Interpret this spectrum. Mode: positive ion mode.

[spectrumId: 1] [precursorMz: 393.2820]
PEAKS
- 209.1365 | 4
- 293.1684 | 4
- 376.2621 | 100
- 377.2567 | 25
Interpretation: [M+NH4]+ of C21H33N3O3; best candidate, uncertain: CC(C)(C)C(=O)Nc1cc(NC(=O)C(C)(C)C)cc(NC(=O)C(C)(C)C)c1. Likely class: Benzene and substituted derivatives. A better scan would help confirm this. Retention time: 23.5 min.
Peaks:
377.2567 C20H33N4O3+ loss of CH4
376.2621 C21H34N3O3+ loss of NH3
Structure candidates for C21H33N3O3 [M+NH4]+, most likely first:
CC(C)(C)C(=O)Nc1cc(NC(=O)C(C)(C)C)cc(NC(=O)C(C)(C)C)c1: 53%
N-[3,5-bis(2-methylbutanoylamino)phenyl]-2-methylbutanamide, CCC(C)C(=O)Nc1cc(NC(=O)C(C)CC)cc(NC(=O)C(C)CC)c1: 4%
none of these: 43%

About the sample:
Source: Eremophila crassifolia
Instrument: micrOTOF-Q II
Phylogenetic clade: ag
Setting: southeastern temperate
Material: leaf extract
Title: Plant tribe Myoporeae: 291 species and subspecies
